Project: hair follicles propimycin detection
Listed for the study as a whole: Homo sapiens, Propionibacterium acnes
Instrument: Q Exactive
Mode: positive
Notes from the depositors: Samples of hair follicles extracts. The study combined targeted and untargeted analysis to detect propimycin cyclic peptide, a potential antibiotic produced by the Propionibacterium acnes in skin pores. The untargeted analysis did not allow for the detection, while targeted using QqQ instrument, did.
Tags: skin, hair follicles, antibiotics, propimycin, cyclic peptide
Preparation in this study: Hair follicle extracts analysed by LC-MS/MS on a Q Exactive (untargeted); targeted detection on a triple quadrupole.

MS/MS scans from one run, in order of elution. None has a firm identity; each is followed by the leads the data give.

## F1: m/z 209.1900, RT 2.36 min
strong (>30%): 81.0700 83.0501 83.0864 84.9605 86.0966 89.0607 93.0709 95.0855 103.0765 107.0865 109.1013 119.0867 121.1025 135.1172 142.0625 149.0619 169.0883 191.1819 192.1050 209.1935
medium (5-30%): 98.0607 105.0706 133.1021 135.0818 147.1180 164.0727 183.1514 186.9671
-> Small ions: 109.1013 C8H13+, 107.0865 C8H11+, 95.0855 C7H11+, 93.0709 C7H9+, 83.0864 C6H11+, 83.0501 C5H7O+, 81.0700 C6H9+.

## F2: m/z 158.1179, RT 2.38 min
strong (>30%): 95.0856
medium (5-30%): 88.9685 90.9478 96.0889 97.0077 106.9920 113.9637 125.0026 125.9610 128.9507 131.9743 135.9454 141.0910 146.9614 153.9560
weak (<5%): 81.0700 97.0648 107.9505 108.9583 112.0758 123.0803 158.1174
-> Ion C8H16NO2+, likely [M+NH4]+ of C8H12O2; structure open. Much of the strong signal is not assigned to this ion.

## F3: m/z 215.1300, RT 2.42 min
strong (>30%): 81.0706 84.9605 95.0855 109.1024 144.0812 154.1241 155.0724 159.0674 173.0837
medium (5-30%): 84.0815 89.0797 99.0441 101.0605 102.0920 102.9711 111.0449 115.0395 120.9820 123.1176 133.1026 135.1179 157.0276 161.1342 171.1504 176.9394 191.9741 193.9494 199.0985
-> Ranked ion formulas (unconfirmed): C12H15N4+ 0.08. Losses from the precursor: C3H6 to 173.0837, C4H8 to 159.0674. Small ions: 144.0812 C10H10N+, 115.0395 C5H7O3+, 111.0449 C6H7O2+, 101.0605 C5H9O2+, 95.0855 C7H11+, 84.0815 C5H10N+, 81.0706 C6H9+.

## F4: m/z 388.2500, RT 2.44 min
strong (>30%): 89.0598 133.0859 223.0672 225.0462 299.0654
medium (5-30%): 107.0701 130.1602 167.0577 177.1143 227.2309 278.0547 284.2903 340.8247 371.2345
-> Likely siloxane background ion.

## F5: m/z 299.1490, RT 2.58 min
strong (>30%): 81.0701 [C6H9+] 89.0597 [C4H9O2+] 107.0855 [C8H11+ (loss of C7H12O6)] 123.1169 129.0546 [C6H9O3+ (loss of C9H14O3)] 135.0804 [C9H11O+ (loss of C6H12O5)]
medium (5-30%): 83.0492 [C5H7O+] 83.0865 [C6H11+] 85.0286 [C4H5O2+] 87.0449 [C4H7O2+] 95.0855 [C7H11+] 97.1024 102.0926 103.0400 109.1018 [C8H13+ (loss of C7H10O6)] 111.0441 [C6H7O2+ (loss of C9H16O4)] 121.1021 133.0872 135.1179 136.0853 143.0963 147.0655 [C6H11O4+ (loss of C9H12O2)] 159.0667 165.0782 193.1415 202.1103 216.1264 283.1801
-> Ion formula probably C15H23O6+.

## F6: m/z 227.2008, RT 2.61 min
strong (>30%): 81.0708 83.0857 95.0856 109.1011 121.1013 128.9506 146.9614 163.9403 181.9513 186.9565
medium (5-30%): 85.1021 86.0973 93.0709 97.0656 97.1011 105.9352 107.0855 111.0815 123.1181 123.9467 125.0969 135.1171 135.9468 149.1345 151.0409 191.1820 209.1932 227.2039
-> Small ions: 125.0969 C8H13O+, 109.1011 C8H13+, 97.1011 C7H13+, 97.0656 C6H9O+, 95.0856 C7H11+, 85.1021 C6H13+, 83.0857 C6H11+, 81.0708 C6H9+.

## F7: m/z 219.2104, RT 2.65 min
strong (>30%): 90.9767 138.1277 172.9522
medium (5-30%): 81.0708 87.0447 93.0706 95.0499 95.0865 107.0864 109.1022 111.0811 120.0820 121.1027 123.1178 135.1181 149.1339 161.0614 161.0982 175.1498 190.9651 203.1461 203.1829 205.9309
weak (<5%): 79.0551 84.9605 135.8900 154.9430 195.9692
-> Ion formula probably C16H27+.

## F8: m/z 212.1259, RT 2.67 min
strong (>30%): 81.0702 [C6H9+ (loss of C5H9NO3)] 86.0974 [C5H12N+ (loss of C6H6O3)] 88.0757 [C4H10NO+ (loss of C7H8O2)] 95.0855 [C7H11+ (loss of C4H7NO3)] 109.1012 [C8H13+ (loss of C3H5NO3)] 169.0857 [C9H13O3+ (loss of C2H5N)] 194.1151 212.1291 [C11H18NO3+ (precursor)]
medium (5-30%): 79.0548 [C6H7+ (loss of C5H11NO3)] 83.0864 [C6H11+ (loss of C5H7NO3)] 89.0603 93.0707 [C7H9+ (loss of C4H9NO3)] 95.0499 [C6H7O+ (loss of C5H11NO2)] 97.0656 [C6H9O+ (loss of C5H9NO2)] 97.1019 [C7H13+ (loss of C4H5NO3)] 99.0446 [C5H7O2+ (loss of C6H11NO)] 107.0866 111.0450 [C6H7O2+ (loss of C5H11NO)] 121.1026 135.1187 149.0976 149.1329 149.9419 149.9630 172.9786 195.1045 195.1219 195.1383
-> Ion formula probably C11H18NO3+.

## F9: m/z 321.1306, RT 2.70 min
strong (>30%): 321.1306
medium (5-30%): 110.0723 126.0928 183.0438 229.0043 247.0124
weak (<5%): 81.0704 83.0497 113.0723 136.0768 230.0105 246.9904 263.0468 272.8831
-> Ion formula probably C12H26KO7+. Another ion of the same compound would help confirm this.

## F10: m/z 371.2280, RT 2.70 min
strong (>30%): 89.0597 [C4H9O2+ (*CCOCCO)] 103.0390 [C4H7O3+] 133.0860 [C6H13O3+ (*CCOCCOCCO)]
medium (5-30%): 91.0577 177.1145 285.0117
weak (<5%): 79.9461 87.0446 90.0632 103.0759 109.1021 147.0662 178.9340 187.0774 304.7379
-> Likely Octaethylene glycol, OCCOCCOCCOCCOCCOCCOCCOCCO (C16H34O9, [M+H]+). Likely class: Organooxygen compounds.
Candidates for C16H34O9 [M+H]+, with the chance of each: Octaethylene glycol, OCCOCCOCCOCCOCCOCCOCCOCCO, p=0.88; not listed, p=0.12

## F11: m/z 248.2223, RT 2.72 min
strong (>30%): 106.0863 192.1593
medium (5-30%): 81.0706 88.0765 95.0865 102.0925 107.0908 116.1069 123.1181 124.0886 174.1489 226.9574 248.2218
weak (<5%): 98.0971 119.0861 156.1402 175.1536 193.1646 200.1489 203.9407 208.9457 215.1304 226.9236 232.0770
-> Ranked ion formulas (unconfirmed): C13H30NO3+ 0.61. Under C13H30NO3+: assigned ions: 192.1593 C9H22NO3+, 174.1489 C9H20NO2+, 116.1069 C6H14NO+, 106.0863 C4H12NO2+, 95.0865 C7H11+, 88.0765 C4H10NO+, 81.0706 C6H9+. Losses from the precursor: C4H8 to 192.1593.

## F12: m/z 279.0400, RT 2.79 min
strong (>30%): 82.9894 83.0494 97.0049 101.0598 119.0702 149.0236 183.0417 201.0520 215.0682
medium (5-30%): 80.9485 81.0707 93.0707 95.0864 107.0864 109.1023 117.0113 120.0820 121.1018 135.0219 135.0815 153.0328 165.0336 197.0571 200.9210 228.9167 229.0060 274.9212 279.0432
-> Small ions: 119.0702 C5H11O3+, 83.0494 C5H7O+.

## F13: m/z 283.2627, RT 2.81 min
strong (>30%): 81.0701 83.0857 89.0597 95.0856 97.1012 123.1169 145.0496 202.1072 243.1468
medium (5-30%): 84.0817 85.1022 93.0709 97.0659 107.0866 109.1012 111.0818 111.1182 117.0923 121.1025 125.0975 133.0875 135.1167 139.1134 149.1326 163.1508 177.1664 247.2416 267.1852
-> Losses from the precursor: 2 H2O to 247.2416. Small ions: 109.1012 C8H13+, 97.1012 C7H13+, 95.0856 C7H11+, 89.0597 C4H9O2+, 85.1022 C6H13+, 83.0857 C6H11+, 81.0701 C6H9+.

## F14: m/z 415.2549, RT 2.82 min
strong (>30%): 89.0598 [C4H9O2+ (*CCOCCO)] 133.0859 [C6H13O3+ (*CCOCCOCCO)]
medium (5-30%): 103.0392 [C4H7O3+] 119.0856 [C9H11+] 177.1148
weak (<5%): 87.0448 90.0636 147.0673 183.0858 189.9458 216.1257
-> Likely Nonaethylene glycol, OCCOCCOCCOCCOCCOCCOCCOCCOCCO (C18H38O10, [M+H]+). Likely class: Organooxygen compounds.
Candidates for C18H38O10 [M+H]+, with the chance of each: Nonaethylene glycol, OCCOCCOCCOCCOCCOCCOCCOCCOCCO, p=0.81; not listed, p=0.19

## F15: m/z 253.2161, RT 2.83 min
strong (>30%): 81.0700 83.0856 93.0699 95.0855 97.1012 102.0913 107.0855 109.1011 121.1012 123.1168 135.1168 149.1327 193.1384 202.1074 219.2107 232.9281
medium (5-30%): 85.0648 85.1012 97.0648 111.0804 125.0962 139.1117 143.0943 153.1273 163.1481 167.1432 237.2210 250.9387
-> Small ions: 163.1481 C12H19+, 149.1327 C11H17+, 109.1011 C8H13+, 107.0855 C8H11+, 97.1012 C7H13+, 95.0855 C7H11+, 93.0699 C7H9+, 85.1012 C6H13+, 83.0856 C6H11+, 81.0700 C6H9+.

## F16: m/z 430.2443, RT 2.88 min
strong (>30%): 216.1232 [C10H18NO4+] 430.2430 [C21H36NO8+ (precursor)]
medium (5-30%): 81.0708 [C6H9+] 84.0810 [C5H10N+ tetrahydropyridinium (piperidine type)] 89.0598 [C4H9O2+ (*CCC(=O)OC)] 102.0924 [C5H12NO+] 115.0390 [C5H7O3+ (*C(=O)CCC(=O)OC)] 123.1168 133.0859 [C6H13O3+] 159.0651 [C7H11O4+ (*CCOC(=O)CCC(=O)OC)] 176.0943 177.1145 217.1267 242.1414 415.2544
weak (<5%): 99.0450
-> Likely COC(=O)CCC(=O)OCCN1C(C)(C)CC(OC(=O)CCC(=O)OC)CC1(C)C (C21H35NO8, [M+H]+). Likely class: Carboxylic acids and derivatives.
Candidates for C21H35NO8 [M+H]+, with the chance of each: COC(=O)CCC(=O)OCCN1C(C)(C)CC(OC(=O)CCC(=O)OC)CC1(C)C, p=0.76; not listed, p=0.24

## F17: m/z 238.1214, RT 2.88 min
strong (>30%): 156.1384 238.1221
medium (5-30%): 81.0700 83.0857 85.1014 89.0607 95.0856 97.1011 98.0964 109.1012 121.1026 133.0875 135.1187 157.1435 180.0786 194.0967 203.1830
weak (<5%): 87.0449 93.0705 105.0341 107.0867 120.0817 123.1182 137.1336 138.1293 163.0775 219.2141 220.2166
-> Losses from the precursor: C2H8NO4P to 97.1011. Small ions: 120.0817 C8H10N+, 109.1012 C8H13+, 98.0964 C6H12N+, 97.1011 C7H13+, 95.0856 C7H11+, 89.0607 C4H9O2+, 85.1014 C6H13+, 83.0857 C6H11+, 81.0700 C6H9+.

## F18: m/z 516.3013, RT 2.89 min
strong (>30%): 87.0441 [C4H7O2+] 89.0598 [C4H9O2+] 99.0440 [C5H7O2+] 133.0858 [C6H13O3+] 155.0702 [C8H11O3+] 499.2740 [C22H43O12+ (loss of NH3)]
medium (5-30%): 83.0497 [C5H7O+] 111.0452 116.1079 125.0611 175.0981 195.1232 [C8H19O5+] 199.0984 305.1602 455.2534 469.9491 481.3705 500.2849
weak (<5%): 84.0815 88.8675 115.9196 131.0714 173.0830 212.1499 276.3269 343.7426
-> Ion formula probably C22H46NO12+.
Candidates for C22H42O12 [M+NH4]+, with the chance of each: OCCOCCOCCOCCOC1COC2C(OCCOCCOCCOCCO)COC12, p=0.28; O=C(CCCCC(=O)OCCOCCOCCOCCO)OCCOCCOCCOCCO, p=0.06; OCCOCCOCCOCCOCCOC1COC2C(OCCOCCOCCO)COC12 (in silico), p=0.03; not listed, p=0.63

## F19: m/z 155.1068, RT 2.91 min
strong (>30%): 81.0700 [C6H9+ (loss of C3H6O2)] 109.1013 [C8H13+ (loss of CH2O2)] 113.9637 131.9743
medium (5-30%): 79.0545 [C6H7+ (loss of C3H8O2)] 83.0856 [C6H11+ (loss of C3H4O2)] 85.0650 [C5H9O+ (loss of C4H6O)] 86.0965 90.9477 91.0543 [C7H7+ (loss of C2H8O2)] 93.0700 [C7H9+ (loss of C2H6O2)] 95.0856 [C7H11+ (loss of C2H4O2)] 97.0647 [C6H9O+ (loss of C3H6O)] 107.0854 [C8H11+ (loss of CH4O2)] 109.0647 [C7H9O+ (loss of C2H6O)] 110.1045 111.0805 [C7H11O+ (loss of C2H4O)] 119.0859 [C9H11+ (loss of 2 H2O)] 137.0961 [C9H13O+ (loss of H2O)]
weak (<5%): 82.0741 84.0816 95.0501 108.9582 111.0453 127.0755 137.0616 144.9677 155.1086
-> Ion C9H15O2+, likely [M+H]+ of C9H14O2; structure open.
Candidates for C9H14O2 [M+H]+, with the chance of each: 3-ethyl-2-ethylidenepentanedial, CC=C(C=O)C(CC)CC=O, p=0.06; 5,5-dimethyl-3-methylideneoxepan-2-one, C=C1CC(C)(C)CCOC1=O, p=0.03; 3-methylidene-4-propan-2-yloxan-2-one, C=C1C(=O)OCCC1C(C)C, p=0.03; not listed, p=0.88
